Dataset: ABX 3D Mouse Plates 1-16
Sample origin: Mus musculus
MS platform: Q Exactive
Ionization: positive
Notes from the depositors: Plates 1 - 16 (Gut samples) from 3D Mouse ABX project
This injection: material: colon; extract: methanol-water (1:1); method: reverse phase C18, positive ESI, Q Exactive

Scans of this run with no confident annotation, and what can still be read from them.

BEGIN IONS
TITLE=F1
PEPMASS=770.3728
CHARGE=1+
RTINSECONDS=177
70.0655 999 C4H8N+
120.0810 468 C8H10N+
318.1664 338
86.0966 289 C5H12N+
72.0811 230 C4H10N+
199.1081 205 C9H15N2O3+
171.1129 182 C8H15N2O2+
288.1341 146 C15H18N3O3+
219.1125 135 C12H15N2O2+
185.0924 122 C8H13N2O3+
215.1392 104 C10H19N2O3+
191.1174 103 C11H15N2O+
84.0447 95 C4H6NO+
213.0873 87 C9H13N2O4+
84.0810 82 C5H10N+
102.0551 71 C4H8NO2+
282.1468 70 C14H16N7+
221.1136 70 C8H17N2O5+
136.0760 66 C8H10NO+
129.1025 62 C6H13N2O+
110.0716 60 C5H8N3+
306.1451 60 C15H20N3O4+
207.1132 58 C11H15N2O2+
74.0603 55 C3H8NO+
300.1566 51
175.1189 50 C6H15N4O2+
101.0711 49 C4H9N2O+
203.1027 48 C8H15N2O4+
END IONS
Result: Tentative composition C37H52N7O11+. Class: Carboxylic acids and derivatives.

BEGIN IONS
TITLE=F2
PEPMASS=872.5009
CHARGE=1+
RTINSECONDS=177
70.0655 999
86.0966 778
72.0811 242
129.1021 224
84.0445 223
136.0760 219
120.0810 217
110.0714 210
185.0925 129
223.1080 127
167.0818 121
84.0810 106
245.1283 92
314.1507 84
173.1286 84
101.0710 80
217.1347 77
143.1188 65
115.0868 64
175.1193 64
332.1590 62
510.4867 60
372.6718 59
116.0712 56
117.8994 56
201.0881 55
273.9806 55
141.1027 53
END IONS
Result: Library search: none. Formula: undetermined. Fragments with one fitting formula: 173.1286 C8H17N2O2+, 167.0818 C8H11N2O2+, 141.1027 C7H13N2O+, 136.0760 C8H10NO+, 129.1021 C6H13N2O+, 120.0810 C8H10N+, 116.0712 C5H10NO2+, 115.0868 C5H11N2O+, 110.0714 C5H8N3+, 101.0710 C4H9N2O+, 86.0966 C5H12N+, 84.0810 C5H10N+, 84.0445 C4H6NO+, 72.0811 C4H10N+, 70.0655 C4H8N+.

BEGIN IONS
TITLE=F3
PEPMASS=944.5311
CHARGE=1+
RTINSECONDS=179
86.0966 999 C5H12N+
70.0655 990 C4H8N+
101.0711 616 C4H9N2O+
169.1339 377 C9H17N2O+
84.0447 244 C4H6NO+
242.1501 243 C11H20N3O3+
197.1290 197 C10H17N2O2+
120.0811 174 C8H10N+
175.1190 107 C6H15N4O2+
112.0870 100 C5H10N3+
129.0660 79 C5H9N2O2+
110.0716 77 C5H8N3+
72.0812 76 C4H10N+
143.1186 73 C7H15N2O+
836.0517 61
919.7610 59
363.9251 57
458.5324 57
84.0816 57 C5H10N+
231.1154 55
217.1338 54 C13H17N2O+
158.0920 54 C6H12N3O2+
136.0756 53 C8H10NO+
91.9258 49
259.1776 49 C11H23N4O3+
440.9428 48
83.0850 40 C6H11+
END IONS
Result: Tentative composition C43H70N13O11+.

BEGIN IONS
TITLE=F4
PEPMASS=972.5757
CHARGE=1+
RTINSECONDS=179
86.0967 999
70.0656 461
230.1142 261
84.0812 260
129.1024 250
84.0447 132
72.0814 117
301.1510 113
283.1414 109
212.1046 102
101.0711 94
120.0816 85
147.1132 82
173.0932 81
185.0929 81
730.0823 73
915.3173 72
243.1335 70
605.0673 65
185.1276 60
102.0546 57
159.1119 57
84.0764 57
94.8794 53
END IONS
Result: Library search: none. Formula: undetermined. Fragments with one fitting formula: 147.1132 C6H15N2O2+, 129.1024 C6H13N2O+, 120.0816 C8H10N+, 102.0546 C4H8NO2+, 101.0711 C4H9N2O+, 86.0967 C5H12N+, 84.0812 C5H10N+, 84.0447 C4H6NO+, 72.0814 C4H10N+, 70.0656 C4H8N+.

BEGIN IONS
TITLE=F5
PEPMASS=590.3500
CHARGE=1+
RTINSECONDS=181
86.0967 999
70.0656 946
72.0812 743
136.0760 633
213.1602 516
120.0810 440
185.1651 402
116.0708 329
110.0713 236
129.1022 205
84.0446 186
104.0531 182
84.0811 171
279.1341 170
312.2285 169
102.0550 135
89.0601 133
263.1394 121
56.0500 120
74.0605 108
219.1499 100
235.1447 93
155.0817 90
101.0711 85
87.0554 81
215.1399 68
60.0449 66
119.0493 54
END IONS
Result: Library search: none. Formula: undetermined. Fragments with one fitting formula: 155.0817 C7H11N2O2+, 136.0760 C8H10NO+, 129.1022 C6H13N2O+, 120.0810 C8H10N+, 116.0708 C5H10NO2+, 110.0713 C5H8N3+, 102.0550 C4H8NO2+, 101.0711 C4H9N2O+, 89.0601 C4H9O2+, 87.0554 C3H7N2O+, 86.0967 C5H12N+, 84.0811 C5H10N+, 84.0446 C4H6NO+, 74.0605 C3H8NO+, 72.0812 C4H10N+, 70.0656 C4H8N+, 60.0449 C2H6NO+, 56.0500 C3H6N+.

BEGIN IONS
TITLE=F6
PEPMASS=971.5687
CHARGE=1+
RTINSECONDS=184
70.0655 999 C4H8N+
86.0966 505 C5H12N+
185.0924 444 C8H13N2O3+
120.0811 394 C8H10N+
167.0819 381 C8H11N2O2+
72.0812 340 C4H10N+
219.1505 241
157.0975 238 C7H13N2O2+
280.1664 225 C14H22N3O3+
247.1444 151 C14H19N2O2+
298.1769 150
112.0871 128 C5H10N3+
116.0708 109 C5H10NO2+
115.0867 104 C5H11N2O+
129.1028 51 C6H13N2O+
84.0812 47 C5H10N+
270.1815 40 C13H24N3O3+
255.1443 40 C10H23O7+
631.7679 39
101.0713 35
173.1281 34
110.0715 33
84.0444 33
848.6404 32
547.7218 32
172.1084 31
314.1508 30
197.1040 30
END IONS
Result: Tentative composition C46H75N12O11+.

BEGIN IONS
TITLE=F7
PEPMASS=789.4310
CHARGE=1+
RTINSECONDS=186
86.0967 999 C5H12N+
70.0656 637 C4H8N+
72.0811 499 C4H10N+
136.0763 239 C8H10NO+
120.0811 230 C8H10N+
110.0714 190 C5H8N3+
84.0810 168 C5H10N+
175.1187 168 C6H15N4O2+
129.1026 158 C6H13N2O+
84.0446 156 C4H6NO+
101.0712 137 C4H9N2O+
104.0532 113 C4H10NS+
287.1414 113
356.1654 96
159.1129 68 C7H15N2O2+
187.1083 68 C8H15N2O3+
102.0548 61 C4H8NO2+
789.4211 59 precursor
143.1182 57 C7H15N2O+
146.0637 53 C6H12NOS+
169.0975 51
173.1283 44 C8H17N2O2+
201.1237 44 C9H17N2O3+
158.0925 43 C6H12N3O2+
411.2024 43
91.9316 42
115.0869 38
200.1391 37
END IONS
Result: Tentative composition C33H61N10O10S+. A better scan would help confirm this.

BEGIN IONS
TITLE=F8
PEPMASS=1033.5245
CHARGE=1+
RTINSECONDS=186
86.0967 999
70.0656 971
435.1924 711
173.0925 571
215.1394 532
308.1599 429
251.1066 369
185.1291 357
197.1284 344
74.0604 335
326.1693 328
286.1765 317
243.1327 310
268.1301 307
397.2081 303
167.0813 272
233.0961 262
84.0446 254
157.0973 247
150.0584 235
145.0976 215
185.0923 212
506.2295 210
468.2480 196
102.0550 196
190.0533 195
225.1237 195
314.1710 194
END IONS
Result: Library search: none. Formula: undetermined. Fragments with one fitting formula: 173.0925 C7H13N2O3+, 157.0973 C7H13N2O2+, 145.0976 C6H13N2O2+, 102.0550 C4H8NO2+, 86.0967 C5H12N+, 84.0446 C4H6NO+, 74.0604 C3H8NO+, 70.0656 C4H8N+.

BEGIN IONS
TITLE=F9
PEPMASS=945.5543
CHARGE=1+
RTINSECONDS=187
70.0655 999 C4H8N+
120.0808 901 C8H10N+
86.0967 625 C5H12N+
185.0921 409 C8H13N2O3+
143.1183 320 C7H15N2O+
72.0811 305 C4H10N+
167.0817 211 C8H11N2O2+
84.0810 204 C5H10N+
171.1130 195 C8H15N2O2+
280.1671 114 C16H24O4+•
101.0710 96 C4H9N2O+
175.1192 96 C6H15N4O2+
129.1026 95 C6H13N2O+
157.0974 92 C7H13N2O2+
158.0927 85 C6H12N3O2+
110.0716 75 C5H8N3+
116.0716 63 C5H10NO2+
201.1228 58 C9H17N2O3+
112.0876 58 C5H10N3+
341.2412 54
84.0447 52 C4H6NO+
658.9475 52
314.1501 50 C17H20N3O3+
193.2451 49
138.0547 48 C7H8NO2+
292.2924 48 C11H34N9+
55.0543 37
58.0506 36
END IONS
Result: C44H73N12O11+; most likely C44H72N12O11 as [M+H]+. No structure assigned. Class: Polypeptides.

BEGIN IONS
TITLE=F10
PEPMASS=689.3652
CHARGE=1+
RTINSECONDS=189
86.0967 999 C5H12N+
70.0655 579 C4H8N+
72.0812 466 C4H10N+
120.0811 342 C8H10N+
159.0921 334 C10H11N2+
136.0760 311 C8H10NO+
143.1181 247 C7H15N2O+
245.0930 230 C13H13N2O3+
110.0715 182 C5H8N3+
84.0810 172 C5H10N+
171.1131 164 C8H15N2O2+
329.1824 164
84.0447 158 C4H6NO+
211.1809 158 C12H23N2O+
129.1025 153 C6H13N2O+
258.1452 138 C11H20N3O4+
400.2583 132
262.1190 132 C13H16N3O3+
102.0550 97 C4H8NO2+
428.2510 88 C19H34N5O6+
297.1569 86
315.1674 83
101.0711 80 C4H9N2O+
74.0605 64 C3H8NO+
254.1138 60 C11H16N3O4+
60.0449 57 C2H6NO+
87.1001 56
185.1650 55 C10H21N2O+
END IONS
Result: Tentative composition C32H49N8O9+.

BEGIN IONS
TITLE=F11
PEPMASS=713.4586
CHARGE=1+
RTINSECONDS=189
86.0967 999 C5H12N+
136.0760 842 C8H10NO+
70.0656 457 C4H8N+
249.1601 200 C14H21N2O2+
129.1025 199 C6H13N2O+
84.0811 180 C5H10N+
72.0812 137 C4H10N+
84.0447 119 C4H6NO+
120.0810 114 C8H10N+
207.1134 110 C11H15N2O2+
137.0794 93
199.1808 89 C11H23N2O+
227.1755 88 C12H23N2O2+
102.0554 79 C4H8NO2+
147.0765 76 C5H11N2O3+
110.0717 68 C5H8N3+
242.1506 66 C11H20N3O3+
173.1288 66 C8H17N2O2+
74.0604 65 C3H8NO+
87.0555 58 C3H7N2O+
101.0710 57 C4H9N2O+
277.1553 54 C15H21N2O3+
185.1651 42 C10H21N2O+
201.1237 40 C9H17N2O3+
130.0864 40 C6H12NO2+
87.1000 40
246.1451 37
157.0973 36
END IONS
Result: Tentative composition C33H61N8O9+.

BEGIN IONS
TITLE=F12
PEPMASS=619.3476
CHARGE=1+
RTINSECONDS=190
70.0656 999 C4H8N+
86.0967 739 C5H12N+
120.0810 423 C8H10N+
129.1024 397 C6H13N2O+
84.0811 345 C5H10N+
136.0760 331 C8H10NO+
72.0812 321 C4H10N+
185.0924 260 C8H13N2O3+
217.1339 223 C13H17N2O+
314.1502 206 C17H20N3O3+
167.0817 185 C8H11N2O2+
245.1289 184 C14H17N2O2+
173.1287 119 C8H17N2O2+
84.0446 114 C4H6NO+
280.1661 113 C14H22N3O3+
332.1611 112 C17H22N3O4+
102.0551 94 C4H8NO2+
60.0450 90 C2H6NO+
157.0976 75 C7H13N2O2+
110.0714 72 C5H8N3+
201.1239 69 C9H17N2O3+
175.1076 68 C7H15N2O3+
298.1765 66 C14H24N3O4+
417.2495 65
101.0712 64 C4H9N2O+
427.2350 58 C23H31N4O4+
185.1658 52 C10H21N2O+
130.0864 51 C6H12NO2+
END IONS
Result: C30H47N6O8+; most likely C30H46N6O8 as [M+H]+. No structure assigned.
Chance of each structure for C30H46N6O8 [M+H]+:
- 0.10 CC(C)CC(NC(=O)C(CO)NC(=O)C1CCCN1C(=O)C(N)Cc1ccccc1)C(=O)NC(C(=O)NCC(=O)O)C(C)C (in silico)
- 0.03 CCC(C)C(NC(=O)C(CO)NC(=O)C1CCCN1C(=O)C(N)Cc1ccccc1)C(=O)NC(C(=O)NCC(=O)O)C(C)C (in silico)
- 0.87 none of these

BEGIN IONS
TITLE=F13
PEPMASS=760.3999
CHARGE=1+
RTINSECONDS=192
86.0966 999 C5H12N+
72.0812 927 C4H10N+
159.0919 564 C10H11N2+
70.0655 377 C4H8N+
245.0927 348 C13H13N2O3+
400.2183 220
262.1187 206 C13H16N3O3+
143.0818 198 C6H11N2O2+
211.1447 194 C11H19N2O2+
258.1458 159
269.1249 141 C11H17N4O4+
183.1491 136 C10H19N2O+
115.0868 133 C5H11N2O+
84.0809 126 C5H10N+
216.0984 120 C8H14N3O4+
197.1286 119 C10H17N2O2+
187.1081 118 C8H15N2O3+
499.2860 114
198.0884 113 C8H12N3O3+
120.0809 112 C8H10N+
143.1178 107 C7H15N2O+
329.1848 106
226.1183 102 C10H16N3O3+
171.1131 101 C8H15N2O2+
84.0446 100 C4H6NO+
242.1503 99 C11H20N3O3+
129.1026 99 C6H13N2O+
287.1347 98
END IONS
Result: C35H54N9O10+; most likely C35H53N9O10 as [M+H]+. No structure assigned.

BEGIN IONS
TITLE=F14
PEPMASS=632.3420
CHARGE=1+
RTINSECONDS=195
86.0966 999 C5H12N+
72.0812 340 C4H10N+
143.1181 223 C7H15N2O+
188.0710 193 C11H10NO2+
70.0655 175 C4H8N+
205.0975 153 C11H13N2O2+
120.0810 147 C8H10N+
258.1451 137 C11H20N3O4+
171.1131 128 C8H15N2O2+
157.1339 120 C8H17N2O+
129.1024 99 C6H13N2O+
329.1831 96 C14H25N4O5+
84.0810 90 C5H10N+
211.1804 80 C12H23N2O+
400.2567 75 C18H34N5O5+
84.0446 71 C4H6NO+
428.2512 65 C19H34N5O6+
136.0759 64 C8H10NO+
159.0921 59 C10H11N2+
60.0449 58 C2H6NO+
297.1556 52
239.1758 49 C13H23N2O2+
110.0715 45 C5H8N3+
185.1287 45 C9H17N2O2+
315.1649 44
318.1831 44
145.0611 43 C5H9N2O3+
87.0999 40
END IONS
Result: Tentative composition C30H46N7O8+.

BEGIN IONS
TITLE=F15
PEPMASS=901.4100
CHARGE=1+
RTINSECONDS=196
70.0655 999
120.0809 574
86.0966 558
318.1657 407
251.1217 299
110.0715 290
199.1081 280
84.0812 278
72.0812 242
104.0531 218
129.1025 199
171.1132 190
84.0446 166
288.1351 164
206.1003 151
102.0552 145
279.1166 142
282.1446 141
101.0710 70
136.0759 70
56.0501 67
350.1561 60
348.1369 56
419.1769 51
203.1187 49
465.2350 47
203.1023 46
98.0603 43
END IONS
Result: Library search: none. Formula: undetermined. Fragments with one fitting formula: 171.1132 C8H15N2O2+, 136.0759 C8H10NO+, 129.1025 C6H13N2O+, 120.0809 C8H10N+, 110.0715 C5H8N3+, 102.0552 C4H8NO2+, 101.0710 C4H9N2O+, 86.0966 C5H12N+, 84.0812 C5H10N+, 84.0446 C4H6NO+, 72.0812 C4H10N+, 70.0655 C4H8N+, 56.0501 C3H6N+.
